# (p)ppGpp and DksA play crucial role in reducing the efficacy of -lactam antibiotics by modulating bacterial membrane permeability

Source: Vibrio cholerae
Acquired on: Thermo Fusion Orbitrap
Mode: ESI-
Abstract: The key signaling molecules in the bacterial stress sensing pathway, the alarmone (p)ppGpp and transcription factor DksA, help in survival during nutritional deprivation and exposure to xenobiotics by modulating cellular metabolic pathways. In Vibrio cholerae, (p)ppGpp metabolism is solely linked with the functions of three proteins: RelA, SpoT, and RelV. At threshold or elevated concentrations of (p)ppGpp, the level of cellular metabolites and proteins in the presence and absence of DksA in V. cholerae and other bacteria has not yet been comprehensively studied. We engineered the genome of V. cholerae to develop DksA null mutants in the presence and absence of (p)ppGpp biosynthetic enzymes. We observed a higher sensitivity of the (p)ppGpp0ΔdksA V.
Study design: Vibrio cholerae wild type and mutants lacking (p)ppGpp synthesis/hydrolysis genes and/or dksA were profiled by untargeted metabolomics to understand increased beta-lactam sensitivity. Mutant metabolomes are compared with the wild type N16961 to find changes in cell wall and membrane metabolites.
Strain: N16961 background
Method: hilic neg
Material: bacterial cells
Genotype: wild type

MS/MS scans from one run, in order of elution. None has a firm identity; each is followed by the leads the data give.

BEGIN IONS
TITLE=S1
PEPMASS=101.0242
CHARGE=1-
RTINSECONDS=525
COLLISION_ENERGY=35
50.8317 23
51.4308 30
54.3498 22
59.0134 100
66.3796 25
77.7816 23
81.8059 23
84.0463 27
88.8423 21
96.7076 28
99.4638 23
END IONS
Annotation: The ion is C4H5O3-. A better scan would help confirm this. Much of the strong signal is not assigned to this ion.

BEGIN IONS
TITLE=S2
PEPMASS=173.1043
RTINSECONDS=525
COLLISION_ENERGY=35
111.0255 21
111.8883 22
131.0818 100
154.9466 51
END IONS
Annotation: Likely formula C6H14N4O2 ([M-H]-, ion C6H13N4O2-). A better scan would help confirm this. The spectrum may be mixed.
Assigned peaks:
- 131.0818 C5H11N2O2- loss of CH2N2
Structure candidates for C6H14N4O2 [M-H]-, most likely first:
- Arginine, NC(N)=NCCCC(N)C(=O)O (0.29)
- none of these (0.71)

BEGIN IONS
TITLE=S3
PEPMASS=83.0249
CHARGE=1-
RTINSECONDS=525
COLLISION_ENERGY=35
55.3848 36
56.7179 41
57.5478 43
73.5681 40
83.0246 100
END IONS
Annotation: Ion formula probably C3H3N2O-. A better scan would help confirm this. Much of the strong signal is not assigned to this ion.

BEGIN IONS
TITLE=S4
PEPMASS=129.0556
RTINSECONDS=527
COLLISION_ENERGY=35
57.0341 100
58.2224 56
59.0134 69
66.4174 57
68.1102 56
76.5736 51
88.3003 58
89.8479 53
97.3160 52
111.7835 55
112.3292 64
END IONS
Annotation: The ion is C6H9O3-. Much of the strong signal is not assigned to this ion.

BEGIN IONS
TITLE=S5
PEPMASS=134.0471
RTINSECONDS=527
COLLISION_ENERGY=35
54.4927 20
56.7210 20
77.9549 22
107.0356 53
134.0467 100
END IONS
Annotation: The ion is C5H4N5-. A better scan would help confirm this.

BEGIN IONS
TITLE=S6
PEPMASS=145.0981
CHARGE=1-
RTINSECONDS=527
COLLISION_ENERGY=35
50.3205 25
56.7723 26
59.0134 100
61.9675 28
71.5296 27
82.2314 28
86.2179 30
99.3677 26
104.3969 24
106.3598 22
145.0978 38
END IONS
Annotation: The ion is C6H13N2O2-. A better scan would help confirm this. Much of the strong signal is not assigned to this ion.

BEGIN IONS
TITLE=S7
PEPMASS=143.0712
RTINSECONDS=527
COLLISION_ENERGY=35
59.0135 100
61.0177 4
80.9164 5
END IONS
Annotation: Likely formula C7H12O3 ([M-H]-, ion C7H11O3-). The spectrum may be mixed.
Assigned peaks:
- 59.0135 C2H3O2- loss of C5H8O

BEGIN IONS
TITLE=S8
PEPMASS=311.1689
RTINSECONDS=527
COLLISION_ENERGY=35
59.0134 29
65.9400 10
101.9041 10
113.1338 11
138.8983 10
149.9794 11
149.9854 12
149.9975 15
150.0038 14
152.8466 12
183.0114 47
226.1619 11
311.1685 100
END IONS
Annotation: The ion is C17H27O3S-. A better scan would help confirm this. The spectrum may be mixed.
